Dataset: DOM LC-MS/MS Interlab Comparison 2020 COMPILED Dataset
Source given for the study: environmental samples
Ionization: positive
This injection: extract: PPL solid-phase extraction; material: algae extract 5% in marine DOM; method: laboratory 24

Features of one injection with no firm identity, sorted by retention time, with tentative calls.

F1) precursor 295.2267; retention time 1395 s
93.0700=23 C7H9+
107.0852=24 C8H11+ loss of C10H20O3
115.0391=24 C5H7O3+ loss of C13H24
133.1010=29 C10H13+ loss of C8H18O3
149.0234=49
215.9103=36
215.9226=88
221.1900=34 C15H25O+ loss of C3H6O2
263.2007=84 C17H27O2+ loss of CH4O
295.2259=100 C18H31O3+ precursor
Result: The ion is C18H31O3+. This scan alone may not settle the call. Confidence 0.97.

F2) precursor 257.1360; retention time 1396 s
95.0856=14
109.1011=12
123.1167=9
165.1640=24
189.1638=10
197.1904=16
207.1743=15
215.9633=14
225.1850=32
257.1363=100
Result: Small ions: 95.0856 C7H11+.

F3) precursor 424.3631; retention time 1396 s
57.0701=17 C4H9+
71.0856=22 C5H11+
85.1012=16 C6H13+
89.0598=100
107.0702=7 C4H11O3+
133.0860=79
177.1121=15
239.1487=32 C10H23O6+ loss of C12H27N
257.2463=9
407.3370=64 C22H47O6+ loss of NH3
Result: Likely Laureth-5, CCCCCCCCCCCCOCCOCCOCCOCCOCCO or a close isomer (C22H46O6, [M+NH4]+). Likely class: Organooxygen compounds. Confidence 0.79.
Ranked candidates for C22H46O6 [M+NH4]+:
  Laureth-5, CCCCCCCCCCCCOCCOCCOCCOCCOCCO: 0.79
  other: 0.21

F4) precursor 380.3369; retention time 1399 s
57.0702=17 C4H9+
71.0857=24 C5H11+
85.1012=16 C6H13+
89.0598=91
107.0704=11 C4H11O3+
133.0861=57
151.0969=9 C6H15O4+
177.1126=17
195.1230=49 C8H19O5+ loss of C12H27N
363.3107=100 C20H43O5+ loss of NH3
Result: Likely 3,6,9,12-Tetraoxatetracosan-1-ol, CCCCCCCCCCCCOCCOCCOCCOCCO or a close isomer (C20H42O5, [M+NH4]+). Confidence 0.81.
Ranked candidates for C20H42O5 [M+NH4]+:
  3,6,9,12-Tetraoxatetracosan-1-ol, CCCCCCCCCCCCOCCOCCOCCOCCO: 0.81
  2-[2-[2-[2-(3-methylundecoxy)ethoxy]ethoxy]ethoxy]ethanol, CCCCCCCCC(C)CCOCCOCCOCCOCCO: 0.06
  other: 0.13

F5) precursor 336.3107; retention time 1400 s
57.0701=15 C4H9+
71.0856=23 C5H11+
85.1012=16 C6H13+
89.0598=97
107.0704=10 C4H11O3+
133.0861=29
151.0967=100 C6H15O4+ loss of C12H27N
194.7914=4
257.2474=7 C16H33O2+ loss of C2H9NO2
319.2846=58 C18H39O4+ loss of NH3
Result: Tentatively Triethylene Glycol Monododecyl Ether, CCCCCCCCCCCCOCCOCCOCCO or a related isomer (C18H38O4, [M+NH4]+). Confidence 0.58.
Ranked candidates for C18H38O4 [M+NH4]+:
  Triethylene Glycol Monododecyl Ether, CCCCCCCCCCCCOCCOCCOCCO: 0.58
  2-[2-[2-(10-methylundecoxy)ethoxy]ethoxy]ethanol, CC(C)CCCCCCCCCOCCOCCOCCO: 0.06
  2-[2-[2-(3-methylundecoxy)ethoxy]ethoxy]ethanol, CCCCCCCCC(C)CCOCCOCCOCCO: 0.05
  2-[2-[2-(9-methylundecoxy)ethoxy]ethoxy]ethanol, CCC(C)CCCCCCCCOCCOCCOCCO: 0.04
  2-[2-[2-(5-methylundecoxy)ethoxy]ethoxy]ethanol, CCCCCCC(C)CCCCOCCOCCOCCO: 0.03
  other: 0.24

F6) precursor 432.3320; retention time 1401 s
81.0699=8 C6H9+
83.0856=10 C6H11+
85.1012=9 C6H13+
97.1013=10 C7H13+
113.0961=16 C7H13O+
117.0548=34 C5H9O3+
216.2128=21
299.2588=26 C18H35O3+ loss of C5H11NO3
355.2845=38 C21H39O4+ loss of C2H7NO2
397.2949=100 C23H41O5+ loss of H2O + NH3
Result: Tentative composition C23H46NO6+.

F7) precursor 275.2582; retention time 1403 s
57.0702=47 C4H9+
71.0856=51 C5H11+
85.1012=31 C6H13+ loss of C10H22O3
89.0597=86
103.0390=7
107.0703=100 C4H11O3+ loss of C12H24
117.0546=17
135.0655=5
189.9946=4
257.1551=4
Result: Likely 2-(2-dodecoxyethoxy)ethanol, CCCCCCCCCCCCOCCOCCO or a close isomer (C16H34O3, [M+H]+). Likely class: Organooxygen compounds. Confidence 0.75.
Ranked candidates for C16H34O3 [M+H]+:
  2-(2-dodecoxyethoxy)ethanol, CCCCCCCCCCCCOCCOCCO: 0.75
  other: 0.25

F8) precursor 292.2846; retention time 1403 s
57.0702=16 C4H9+
71.0856=17 C5H11+
85.1012=15 C6H13+
89.0597=49
107.0703=100 C4H11O3+ loss of C12H27N
117.0546=7
135.0654=7
216.2427=12
250.1883=17
275.2581=39 C16H35O3+ loss of NH3
Result: Tentatively 2-(2-dodecoxyethoxy)ethanol, CCCCCCCCCCCCOCCOCCO or a related isomer (C16H34O3, [M+NH4]+). Confidence 0.51.
Ranked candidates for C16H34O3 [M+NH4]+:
  2-(2-dodecoxyethoxy)ethanol, CCCCCCCCCCCCOCCOCCO: 0.51
  2-[2-(10-methylundecoxy)ethoxy]ethanol, CC(C)CCCCCCCCCOCCOCCO: 0.04
  2-[2-(9-methylundecoxy)ethoxy]ethanol, CCC(C)CCCCCCCCOCCOCCO: 0.03
  other: 0.42

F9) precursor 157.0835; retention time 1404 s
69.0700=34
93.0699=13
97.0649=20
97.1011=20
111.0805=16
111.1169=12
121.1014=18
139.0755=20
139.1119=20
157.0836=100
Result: Ion C6H14NaO3+, likely [M+Na]+ of C6H14O3; structure open.

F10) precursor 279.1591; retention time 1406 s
57.0702=5 C4H9+
81.0702=2
95.0857=3
149.0235=100 C8H5O3+ loss of C8H18O
150.0577=2
167.0337=4 C8H7O4+ loss of C8H16
279.1581=10 C16H23O4+ precursor
Result: Tentatively MEHP, CCCCC(CC)COC(=O)c1ccccc1C(=O)O or a related isomer (C16H22O4, [M+H]+). Confidence 0.65.
Ranked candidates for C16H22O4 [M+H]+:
  MEHP, CCCCC(CC)COC(=O)c1ccccc1C(=O)O: 0.33
  Octyl hydrogen phthalate, CCCCCCCCOC(=O)c1ccccc1C(=O)O: 0.04
  other: 0.63

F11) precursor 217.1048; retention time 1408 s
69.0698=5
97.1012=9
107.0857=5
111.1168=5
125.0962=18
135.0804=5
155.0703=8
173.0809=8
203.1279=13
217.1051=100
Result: Small ions: 173.0809 C8H13O4+, 107.0857 C8H11+.

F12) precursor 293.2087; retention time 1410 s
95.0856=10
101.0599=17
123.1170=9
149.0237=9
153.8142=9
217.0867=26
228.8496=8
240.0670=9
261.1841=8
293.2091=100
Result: The ion is C16H30NaO3+. Another ion of the same compound would help confirm this.

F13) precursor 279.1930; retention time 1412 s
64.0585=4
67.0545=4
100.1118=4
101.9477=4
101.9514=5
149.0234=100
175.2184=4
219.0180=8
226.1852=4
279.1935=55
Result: The ion is C15H28NaO3+. Another ion of the same compound would help confirm this.

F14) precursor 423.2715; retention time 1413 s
80.1149=6
113.0174=7
159.1167=7 C12H15+
213.9805=6
237.8806=5
303.2291=16 C18H32NaO2+ loss of C4H8O4
363.2504=17 C20H36NaO4+ loss of C2H4O2
423.2720=100 C22H40NaO6+ precursor
Result: Ion C22H40NaO6+, likely [M+Na]+ of C22H40O6; structure open. Confidence 0.87.

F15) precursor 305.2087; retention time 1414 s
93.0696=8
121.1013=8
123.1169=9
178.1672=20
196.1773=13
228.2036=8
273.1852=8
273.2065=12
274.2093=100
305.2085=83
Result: The ion is C17H30NaO3+. Another ion of the same compound would help confirm this.

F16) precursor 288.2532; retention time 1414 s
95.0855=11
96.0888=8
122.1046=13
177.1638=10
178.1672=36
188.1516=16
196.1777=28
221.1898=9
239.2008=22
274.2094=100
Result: Ion C16H34NO3+, likely [M+NH4]+ of C16H30O3; structure open. Much of the strong signal is not assigned to this ion.

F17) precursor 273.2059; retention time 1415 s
81.0700=19 C6H9+ loss of C9H20O4
95.0856=30 C7H11+ loss of C8H18O4
97.1012=18 C7H13+ loss of C8H16O4
121.1012=37 C9H13+ loss of C6H16O4
135.1169=21 C10H15+ loss of C5H14O4
177.1638=78 C13H21+ loss of C2H8O4
187.1480=25 C14H19+ loss of CH10O4
195.1744=46 C13H23O+ loss of C2H6O3
259.1904=26 C14H27O4+ loss of CH2
273.2058=100 C15H29O4+ precursor
Result: Tentatively 14-methoxy-14-oxotetradecanoic acid, COC(=O)CCCCCCCCCCCCC(=O)O or a related isomer (C15H28O4, [M+H]+). Confidence 0.51.
Ranked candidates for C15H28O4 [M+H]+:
  14-methoxy-14-oxotetradecanoic acid, COC(=O)CCCCCCCCCCCCC(=O)O: 0.31
  Pentadecanedioic acid, O=C(O)CCCCCCCCCCCCCC(=O)O: 0.06
  other: 0.63

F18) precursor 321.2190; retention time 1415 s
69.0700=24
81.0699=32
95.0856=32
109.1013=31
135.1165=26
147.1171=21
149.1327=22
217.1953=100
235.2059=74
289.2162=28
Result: Small ions: 149.1327 C11H17+, 147.1171 C11H15+, 135.1165 C10H15+, 109.1013 C8H13+, 95.0856 C7H11+, 81.0699 C6H9+, 69.0700 C5H9+. Tentative formulas, best first: C16H34O4P+, score 0.43.

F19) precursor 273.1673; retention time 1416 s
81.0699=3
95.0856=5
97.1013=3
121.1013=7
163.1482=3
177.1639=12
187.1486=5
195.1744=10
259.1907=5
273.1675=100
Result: Small ions: 163.1482 C12H19+, 121.1013 C9H13+, 97.1013 C7H13+, 95.0856 C7H11+, 81.0699 C6H9+.

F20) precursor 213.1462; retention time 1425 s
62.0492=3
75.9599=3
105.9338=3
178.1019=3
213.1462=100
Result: The ion is C10H22NaO3+. Another ion of the same compound would help confirm this.

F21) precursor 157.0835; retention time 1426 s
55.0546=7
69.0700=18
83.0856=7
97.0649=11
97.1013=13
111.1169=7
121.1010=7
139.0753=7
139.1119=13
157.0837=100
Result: Ion C6H14NaO3+, likely [M+Na]+ of C6H14O3; structure open.

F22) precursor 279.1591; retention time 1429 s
108.8841=4
149.0235=100 C8H5O3+ loss of C8H18O
170.8039=4
221.2494=4
264.2057=4
279.1570=14 C16H23O4+ precursor
Result: Ion C16H23O4+, likely [M+H]+ of C16H22O4; structure open. Likely class: Benzene and substituted derivatives. Confidence 0.87.
Ranked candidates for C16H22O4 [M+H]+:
  Dibutyl phthalate, CCCCOC(=O)c1ccccc1C(=O)OCCCC: 0.26
  Octyl hydrogen phthalate, CCCCCCCCOC(=O)c1ccccc1C(=O)O: 0.06
  Diisobutyl phthalate, CC(C)COC(=O)c1ccccc1C(=O)OCC(C)C: 0.05
  other: 0.63

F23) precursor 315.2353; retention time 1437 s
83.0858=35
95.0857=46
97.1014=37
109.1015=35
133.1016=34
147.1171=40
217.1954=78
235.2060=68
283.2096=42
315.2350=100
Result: Mass differences fit CH4O to 283.2096. Tentative formulas, best first: C18H35O2S+, score 0.78. Under C18H35O2S+: peaks explained: 283.2096 C17H31OS+, 235.2060 C16H27O+, 217.1954 C16H25+, 147.1171 C11H15+, 133.1016 C10H13+, 109.1015 C8H13+, 97.1014 C7H13+, 95.0857 C7H11+, 83.0858 C6H11+.

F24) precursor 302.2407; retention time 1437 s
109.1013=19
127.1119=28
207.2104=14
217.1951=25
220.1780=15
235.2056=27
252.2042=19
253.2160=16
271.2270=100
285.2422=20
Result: Unknown.

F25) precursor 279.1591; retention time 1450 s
57.0702=9 C4H9+
127.8320=6
149.0235=100 C8H5O3+ loss of C8H18O
236.7754=5
279.1570=11 C16H23O4+ precursor
Result: Ion C16H23O4+, likely [M+H]+ of C16H22O4; structure open. Likely class: Benzene and substituted derivatives. Confidence 0.86.
Ranked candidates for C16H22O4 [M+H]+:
  Dibutyl phthalate, CCCCOC(=O)c1ccccc1C(=O)OCCCC: 0.30
  Diisobutyl phthalate, CC(C)COC(=O)c1ccccc1C(=O)OCC(C)C: 0.16
  MEHP, CCCCC(CC)COC(=O)c1ccccc1C(=O)O: 0.04
  Octyl hydrogen phthalate, CCCCCCCCOC(=O)c1ccccc1C(=O)O: 0.04
  other: 0.46

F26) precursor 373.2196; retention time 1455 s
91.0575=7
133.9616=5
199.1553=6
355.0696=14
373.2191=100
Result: Likely siloxane background ion. Confidence 0.95.

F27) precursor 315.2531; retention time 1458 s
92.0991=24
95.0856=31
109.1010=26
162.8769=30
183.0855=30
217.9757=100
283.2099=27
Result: The ion is C18H35O4+. This scan alone may not settle the call.

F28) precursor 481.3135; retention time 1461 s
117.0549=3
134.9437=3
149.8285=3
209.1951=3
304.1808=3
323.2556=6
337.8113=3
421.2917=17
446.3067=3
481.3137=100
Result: The ion is C25H46NaO7+. Another ion of the same compound would help confirm this.

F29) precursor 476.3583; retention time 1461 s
51.9799=5
72.9667=5
159.0654=100 C7H11O4+
215.8871=35
329.8692=6
381.2750=8
381.3002=99 C23H41O4+ loss of C2H9NO3
469.3813=6
Result: Tentative composition C25H50NO7+.

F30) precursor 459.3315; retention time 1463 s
57.0338=5 C3H5O+
69.0700=4
81.0699=4
95.0855=7 C7H11+
109.1014=7 C8H13+
117.0544=5 C5H9O3+
159.0653=100 C7H11O4+
247.2427=4
265.2530=11 C18H33O+ loss of C7H14O6
381.3000=85 C23H41O4+ loss of C2H6O3
Result: Tentative composition C25H47O7+.

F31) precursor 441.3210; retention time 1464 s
81.0701=7 C6H9+
83.0854=6 C6H11+
95.0856=13 C7H11+
97.1013=7 C7H13+
109.1013=10 C8H13+
111.1169=6 C8H15+
135.1172=6 C10H15+
159.0653=100 C7H11O4+
265.2528=16 C18H33O+ loss of C7H12O5
381.3005=52 C23H41O4+ loss of C2H4O2
Result: Ion C25H45O6+, likely [M+H]+ of C25H44O6; structure open. Confidence 0.94.

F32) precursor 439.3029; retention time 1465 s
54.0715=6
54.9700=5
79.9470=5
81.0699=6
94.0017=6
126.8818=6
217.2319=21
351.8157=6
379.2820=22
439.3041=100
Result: Mass differences fit C2H4O2 to 379.2820. Small ions: 81.0699 C6H9+.

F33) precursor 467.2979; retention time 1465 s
184.2126=4
216.1660=6
216.1790=12
258.1315=5
272.0558=4
344.7118=4
397.0494=4
421.2923=46 C23H42NaO5+ loss of CH2O2
431.8710=4
467.2985=100 C24H44NaO7+ precursor
Result: Tentative composition C24H44NaO7+. This scan alone may not settle the call. Confidence 0.80.

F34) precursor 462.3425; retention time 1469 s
91.9152=5
95.0857=9 C7H11+
117.0546=41 C5H9O3+
215.9474=32
259.7228=6
265.2532=10 C18H33O+ loss of C6H15NO6
324.1638=6
339.2903=25 C21H39O3+ loss of C3H9NO4
381.3002=100 C23H41O4+ loss of CH7NO3
427.3054=10 C24H43O6+ loss of H2O + NH3
Result: Ion C24H48NO7+, likely [M+NH4]+ of C24H44O7; structure open. Confidence 0.84.
